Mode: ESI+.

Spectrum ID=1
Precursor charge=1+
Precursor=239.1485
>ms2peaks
- 89.060 -> I=100 "C4H9O2+ (loss of C6H14O4)"
- 107.070 -> I=3
- 130.086 -> I=4
- 133.086 -> I=50 "C6H13O3+ (loss of C4H10O3)"
- 151.096 -> I=5 "C6H15O4+ (loss of C4H8O2)"
- 177.112 -> I=6 "C8H17O4+ (loss of C2H6O2)"
- 239.148 -> I=16 "precursor"
Call: [M+H]+ of C10H22O6, probably pentaethylene glycol, OCCOCCOCCOCCOCCO. Likely class: Organooxygen compounds. tR 1047 s.
Ranked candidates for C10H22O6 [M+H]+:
  pentaethylene glycol, OCCOCCOCCOCCOCCO 90%
  not listed 10%

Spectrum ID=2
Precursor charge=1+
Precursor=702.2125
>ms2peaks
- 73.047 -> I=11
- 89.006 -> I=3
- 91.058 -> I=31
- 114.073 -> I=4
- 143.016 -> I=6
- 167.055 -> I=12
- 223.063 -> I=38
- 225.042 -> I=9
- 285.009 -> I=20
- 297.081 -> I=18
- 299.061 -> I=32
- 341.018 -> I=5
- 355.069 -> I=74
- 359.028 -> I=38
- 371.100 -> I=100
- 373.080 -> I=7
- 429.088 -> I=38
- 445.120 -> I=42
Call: Likely siloxane background ion. tR 1048 s.

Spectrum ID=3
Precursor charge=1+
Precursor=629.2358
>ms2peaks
- 351.213 -> I=6
- 525.224 -> I=10
- 553.220 -> I=100 "C33H30N4NaO3+ (loss of C2H4O3)"
- 597.208 -> I=5 "C34H30N4NaO5+ (loss of CH4O)"
- 629.235 -> I=27 "precursor"
Call: Tentative composition C35H34N4NaO6+. Another ion of the same compound would help confirm this. tR 1056 s.

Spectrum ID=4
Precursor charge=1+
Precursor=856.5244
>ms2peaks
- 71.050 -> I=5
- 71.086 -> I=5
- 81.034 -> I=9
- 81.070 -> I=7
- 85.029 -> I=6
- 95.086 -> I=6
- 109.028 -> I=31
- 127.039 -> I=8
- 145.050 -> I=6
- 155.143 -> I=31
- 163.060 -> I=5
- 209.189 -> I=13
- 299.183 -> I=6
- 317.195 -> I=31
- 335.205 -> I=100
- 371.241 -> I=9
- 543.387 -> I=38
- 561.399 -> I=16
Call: Low-mass fragments fit 155.143 C10H19O+, 145.050 C6H9O4+, 127.039 C6H7O3+, 109.028 C6H5O2+, 95.086 C7H11+, 85.029 C4H5O2+, 81.070 C6H9+, 81.034 C5H5O+. No confident formula. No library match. tR 1059 s.

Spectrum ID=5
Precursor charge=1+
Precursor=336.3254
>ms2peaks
- 57.070 -> I=8 "C4H9+"
- 67.055 -> I=10 "C5H7+"
- 69.070 -> I=11 "C5H9+"
- 71.086 -> I=5 "C5H11+"
- 81.070 -> I=17 "C6H9+"
- 83.086 -> I=14 "C6H11+"
- 95.086 -> I=21 "C7H11+"
- 97.101 -> I=14 "C7H13+"
- 100.076 -> I=7 "C5H10NO+"
- 109.101 -> I=19 "C8H13+"
- 111.117 -> I=6 "C8H15+"
- 121.101 -> I=7 "C9H13+"
- 123.117 -> I=10 "C9H15+"
- 135.117 -> I=7 "C10H15+"
- 151.096 -> I=7
- 301.288 -> I=25 "C22H37+ (loss of H2O + NH3)"
- 319.299 -> I=52 "C22H39O+ (loss of NH3)"
- 336.325 -> I=100 "precursor"
Call: Tentatively the lipid FA 22:2 amide (C22H41NO, [M+H]+). This scan alone may not settle the call. tR 1064 s.

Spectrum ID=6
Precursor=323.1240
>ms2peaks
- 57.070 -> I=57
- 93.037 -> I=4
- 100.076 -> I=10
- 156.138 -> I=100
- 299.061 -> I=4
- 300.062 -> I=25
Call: Low-mass fragments fit 100.076 C5H10NO+. No confident formula. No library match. tR 1070 s.

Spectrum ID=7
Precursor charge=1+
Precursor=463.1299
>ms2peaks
- 73.047 -> I=7
- 91.058 -> I=10 "C4H11S+"
- 149.044 -> I=4
- 167.055 -> I=20
- 177.091 -> I=8 "C11H13O2+"
- 223.063 -> I=100
- 225.042 -> I=23
- 281.050 -> I=7
- 285.009 -> I=10
- 297.082 -> I=40 "C20H10FN2+ (loss of C3H12F2O3S)"
- 299.061 -> I=79 "C16H13NO3S+•"
- 355.068 -> I=21 "C19H10F3N2O2+ (loss of C4H12OS)"
- 359.026 -> I=4
- 371.102 -> I=18
- 445.367 -> I=11
Call: Tentative composition C23H22F3N2O3S+. tR 1074 s.

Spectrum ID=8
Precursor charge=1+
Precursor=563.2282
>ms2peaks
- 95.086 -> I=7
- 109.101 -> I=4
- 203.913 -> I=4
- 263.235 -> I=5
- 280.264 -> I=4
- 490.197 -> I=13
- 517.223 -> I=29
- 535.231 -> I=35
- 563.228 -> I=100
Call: Mass differences fit CH2O2 to 517.223. Low-mass fragments fit 109.101 C8H13+, 95.086 C7H11+. No confident formula. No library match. tR 1079 s.

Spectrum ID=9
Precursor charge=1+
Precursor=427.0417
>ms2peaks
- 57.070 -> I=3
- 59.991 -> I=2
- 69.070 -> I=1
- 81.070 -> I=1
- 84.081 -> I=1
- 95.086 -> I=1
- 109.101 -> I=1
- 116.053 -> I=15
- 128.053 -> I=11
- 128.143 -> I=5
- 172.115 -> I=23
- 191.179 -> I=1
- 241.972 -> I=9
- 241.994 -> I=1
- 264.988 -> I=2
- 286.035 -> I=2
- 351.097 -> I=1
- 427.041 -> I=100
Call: Low-mass fragments fit 128.143 C8H18N+, 95.086 C7H11+, 69.070 C5H9+. No confident formula. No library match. tR 1089 s.

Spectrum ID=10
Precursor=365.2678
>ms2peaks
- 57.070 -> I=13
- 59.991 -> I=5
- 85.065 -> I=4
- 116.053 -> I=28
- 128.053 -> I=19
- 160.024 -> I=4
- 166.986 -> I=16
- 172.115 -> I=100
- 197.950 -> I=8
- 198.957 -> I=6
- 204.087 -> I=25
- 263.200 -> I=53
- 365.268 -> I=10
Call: Tentative composition C22H37O4+. Some main peaks are unassigned, so the spectrum may be mixed. tR 1091 s.

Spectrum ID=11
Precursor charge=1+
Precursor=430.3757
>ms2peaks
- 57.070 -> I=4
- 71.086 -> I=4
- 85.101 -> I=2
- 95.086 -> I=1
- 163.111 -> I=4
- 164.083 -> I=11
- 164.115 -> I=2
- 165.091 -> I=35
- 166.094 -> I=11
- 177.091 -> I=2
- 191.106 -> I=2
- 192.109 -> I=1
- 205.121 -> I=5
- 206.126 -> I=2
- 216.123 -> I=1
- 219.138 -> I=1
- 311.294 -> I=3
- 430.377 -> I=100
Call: The ion is C29H49O2+. The selected precursor is its M+1 isotope peak. tR 1093 s.

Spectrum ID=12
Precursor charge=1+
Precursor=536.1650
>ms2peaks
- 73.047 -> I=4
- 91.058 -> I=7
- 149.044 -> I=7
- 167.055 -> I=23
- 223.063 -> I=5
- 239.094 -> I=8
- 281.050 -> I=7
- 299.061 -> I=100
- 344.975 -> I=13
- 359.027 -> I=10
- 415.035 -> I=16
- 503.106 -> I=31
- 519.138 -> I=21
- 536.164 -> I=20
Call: Likely siloxane background ion. tR 1096 s.

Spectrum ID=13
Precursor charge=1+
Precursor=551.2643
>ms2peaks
- 81.070 -> I=1 "C6H9+"
- 95.086 -> I=1 "C7H11+"
- 109.101 -> I=1 "C8H13+"
- 135.117 -> I=1 "C10H15+"
- 149.132 -> I=1 "C11H17+"
- 439.201 -> I=1 "C28H27N2O3+ (loss of C5H8N2O)"
- 495.266 -> I=2
- 523.266 -> I=1
- 533.254 -> I=11 "C33H33N4O3+ (loss of H2O)"
- 551.264 -> I=100 "precursor"
Call: Tentative composition C33H35N4O4+. Likely class: Tetrapyrroles and derivatives. tR 1102 s.
Ranked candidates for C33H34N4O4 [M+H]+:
  C=Cc1c(C)c2cc3nc(c(C)c4[nH]c(cc5nc(cc1[nH]2)C(C)=C5CC)c(C)c4C(=O)O)C(CCC(=O)O)=C3C 16%
  not listed 84%

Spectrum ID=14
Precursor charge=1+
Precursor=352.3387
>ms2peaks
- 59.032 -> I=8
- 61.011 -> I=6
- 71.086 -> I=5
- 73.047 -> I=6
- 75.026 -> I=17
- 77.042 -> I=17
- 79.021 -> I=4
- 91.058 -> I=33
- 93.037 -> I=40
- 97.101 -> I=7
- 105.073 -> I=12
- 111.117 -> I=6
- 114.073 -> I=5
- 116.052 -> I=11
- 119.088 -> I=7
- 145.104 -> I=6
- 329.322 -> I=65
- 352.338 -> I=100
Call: Low-mass fragments fit 111.117 C8H15+, 97.101 C7H13+, 71.086 C5H11+. No confident formula. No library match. tR 1105 s.

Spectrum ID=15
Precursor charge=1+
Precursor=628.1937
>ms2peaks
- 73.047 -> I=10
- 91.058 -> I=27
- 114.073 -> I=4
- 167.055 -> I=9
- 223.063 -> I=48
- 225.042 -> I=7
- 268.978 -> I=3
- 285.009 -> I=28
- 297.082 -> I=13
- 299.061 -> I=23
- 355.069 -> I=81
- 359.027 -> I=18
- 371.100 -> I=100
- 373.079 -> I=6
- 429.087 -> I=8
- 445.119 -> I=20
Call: Likely siloxane background ion. tR 1105 s.

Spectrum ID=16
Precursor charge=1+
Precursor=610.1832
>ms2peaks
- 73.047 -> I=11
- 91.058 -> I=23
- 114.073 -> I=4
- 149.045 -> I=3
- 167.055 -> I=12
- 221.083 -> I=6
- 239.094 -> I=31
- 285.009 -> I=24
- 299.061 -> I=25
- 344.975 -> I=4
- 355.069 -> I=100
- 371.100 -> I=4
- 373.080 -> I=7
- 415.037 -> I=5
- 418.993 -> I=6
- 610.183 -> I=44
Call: Likely siloxane background ion. tR 1106 s.

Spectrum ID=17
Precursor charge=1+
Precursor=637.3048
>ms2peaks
- 57.070 -> I=9 "C4H9+"
- 81.070 -> I=2
- 83.049 -> I=4 "C5H7O+"
- 95.086 -> I=3
- 147.116 -> I=5 "C11H15+"
- 239.046 -> I=4 "C11H12O4P+"
- 295.107 -> I=3
- 337.022 -> I=21 "C11H15O8P2+"
- 393.085 -> I=28 "C15H23O8P2+"
- 469.116 -> I=13 "C21H27O8P2+ (loss of C12H24)"
- 525.178 -> I=54 "C25H35O8P2+ (loss of C8H16)"
- 581.241 -> I=80 "C29H43O8P2+ (loss of C4H8)"
- 637.302 -> I=100 "precursor"
Call: [M+H]+ of C33H50O8P2; best candidate, uncertain: CC(C)(C)c1ccc(OP2(=O)OCC3(CO2)COP(=O)(Oc2ccc(C(C)(C)C)cc2C(C)(C)C)OC3)c(C(C)(C)C)c1. tR 1109 s.
Ranked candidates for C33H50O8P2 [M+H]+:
  CC(C)(C)c1ccc(OP2(=O)OCC3(CO2)COP(=O)(Oc2ccc(C(C)(C)C)cc2C(C)(C)C)OC3)c(C(C)(C)C)c1 65%
  not listed 35%

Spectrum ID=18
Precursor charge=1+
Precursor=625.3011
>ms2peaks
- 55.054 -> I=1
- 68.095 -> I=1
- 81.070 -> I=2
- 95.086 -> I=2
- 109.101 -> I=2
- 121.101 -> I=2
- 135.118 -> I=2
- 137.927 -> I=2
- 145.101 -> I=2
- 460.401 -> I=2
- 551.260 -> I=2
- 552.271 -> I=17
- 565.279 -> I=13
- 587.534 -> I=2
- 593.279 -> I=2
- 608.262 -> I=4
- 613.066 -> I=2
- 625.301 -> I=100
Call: Mass differences fit C2H4O2 to 565.279. Low-mass fragments fit 145.101 C11H13+, 121.101 C9H13+, 109.101 C8H13+, 95.086 C7H11+, 81.070 C6H9+, 55.054 C4H7+. No confident formula. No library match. tR 1112 s.

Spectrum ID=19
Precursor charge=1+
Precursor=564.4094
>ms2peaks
- 57.070 -> I=4
- 81.070 -> I=8 "C6H9+"
- 83.086 -> I=8 "C6H11+"
- 89.060 -> I=16 "C4H9O2+"
- 96.994 -> I=4
- 97.101 -> I=5 "C7H13+"
- 107.085 -> I=5 "C8H11+"
- 129.090 -> I=4
- 133.086 -> I=13 "C6H13O3+"
- 163.148 -> I=43 "C12H19+"
- 171.137 -> I=5 "C10H19O2+"
- 181.158 -> I=74 "C12H21O+"
- 199.169 -> I=100 "C12H23O2+"
- 217.180 -> I=35 "C12H25O3+"
- 397.331 -> I=15 "C24H45O4+ (loss of C5H13NO5)"
- 415.342 -> I=27 "C24H47O5+ (loss of C5H11NO4)"
- 482.990 -> I=3
- 547.327 -> I=9
Call: Tentative composition C29H58NO9+. tR 1113 s.

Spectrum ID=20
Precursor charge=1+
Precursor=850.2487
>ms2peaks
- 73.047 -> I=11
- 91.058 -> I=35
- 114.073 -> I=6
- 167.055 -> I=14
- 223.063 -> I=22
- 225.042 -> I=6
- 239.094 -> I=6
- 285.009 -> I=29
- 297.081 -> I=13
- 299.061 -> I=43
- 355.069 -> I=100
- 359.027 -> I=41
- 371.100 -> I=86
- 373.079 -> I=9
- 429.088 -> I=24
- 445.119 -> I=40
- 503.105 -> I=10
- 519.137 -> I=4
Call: Likely siloxane background ion. tR 1114 s.

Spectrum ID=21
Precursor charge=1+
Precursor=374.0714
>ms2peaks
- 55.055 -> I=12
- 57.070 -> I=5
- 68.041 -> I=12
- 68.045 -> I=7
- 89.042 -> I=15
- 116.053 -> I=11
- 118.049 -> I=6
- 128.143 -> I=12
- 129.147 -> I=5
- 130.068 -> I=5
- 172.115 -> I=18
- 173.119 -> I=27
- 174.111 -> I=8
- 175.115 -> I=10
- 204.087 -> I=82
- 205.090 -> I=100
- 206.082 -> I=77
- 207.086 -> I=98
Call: Low-mass fragments fit 128.143 C8H18N+, 57.070 C4H9+. No confident formula. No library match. tR 1133 s.

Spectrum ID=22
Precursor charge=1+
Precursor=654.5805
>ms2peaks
- 69.070 -> I=18 "C5H9+"
- 81.070 -> I=62 "C6H9+"
- 95.086 -> I=56 "C7H11+"
- 107.086 -> I=28 "C8H11+"
- 109.101 -> I=52 "C8H13+"
- 119.086 -> I=20 "C9H11+"
- 121.101 -> I=58 "C9H13+"
- 123.117 -> I=25 "C9H15+"
- 133.101 -> I=19 "C10H13+"
- 135.117 -> I=42 "C10H15+"
- 139.112 -> I=21 "C9H15O+"
- 147.116 -> I=17 "C11H15+"
- 149.132 -> I=39 "C11H17+"
- 161.132 -> I=24 "C12H17+"
- 163.148 -> I=28 "C12H19+"
- 189.164 -> I=20 "C14H21+"
- 576.258 -> I=100
- 636.279 -> I=94
Call: Tentative composition C43H76NO3+. tR 1141 s.

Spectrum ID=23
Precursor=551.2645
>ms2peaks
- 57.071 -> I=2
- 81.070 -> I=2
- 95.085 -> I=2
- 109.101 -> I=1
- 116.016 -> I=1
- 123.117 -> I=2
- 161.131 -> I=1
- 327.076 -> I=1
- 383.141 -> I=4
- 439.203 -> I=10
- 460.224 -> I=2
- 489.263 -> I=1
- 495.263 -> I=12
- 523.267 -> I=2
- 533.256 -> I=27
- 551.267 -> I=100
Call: Tentative composition C33H35N4O4+. tR 1141 s.

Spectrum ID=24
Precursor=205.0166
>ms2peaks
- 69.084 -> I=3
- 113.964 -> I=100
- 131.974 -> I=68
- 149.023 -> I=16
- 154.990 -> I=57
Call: Likely inorganic or metal-containing ion. tR 1155 s.

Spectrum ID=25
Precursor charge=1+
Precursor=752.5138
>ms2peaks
- 71.050 -> I=23 "C4H7O+"
- 83.049 -> I=100 "C5H7O+"
- 85.029 -> I=44 "C4H5O2+"
- 111.044 -> I=94 "C6H7O2+"
- 129.054 -> I=37 "C6H9O3+"
- 171.065 -> I=29 "C8H11O4+"
- 189.075 -> I=17 "C8H13O5+"
- 209.189 -> I=14 "C14H25O+"
- 239.091 -> I=15 "C12H15O5+"
- 257.101 -> I=13 "C12H17O6+"
- 309.205 -> I=13 "C18H29O4+"
- 327.215 -> I=15 "C18H31O5+"
- 337.237 -> I=17 "C20H33O4+"
- 345.226 -> I=39 "C18H33O6+"
- 355.247 -> I=18 "C20H35O5+"
- 373.258 -> I=50 "C20H37O6+"
- 424.396 -> I=30
- 519.313 -> I=14
Call: Tentative composition C38H74NO13+. tR 1159 s.

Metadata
Sample origin: Solanum
Acquired on: Q Exactive Plus
Study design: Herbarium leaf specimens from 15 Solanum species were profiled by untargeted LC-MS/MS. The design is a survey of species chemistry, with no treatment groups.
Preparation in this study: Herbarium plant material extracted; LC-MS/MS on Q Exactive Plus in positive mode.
Method: positive mode, Q Exactive Plus
Material: herbarium plant specimen
Title: RFA Herbarium Solanum samples 2018
Tags: Solanum, Herbarium
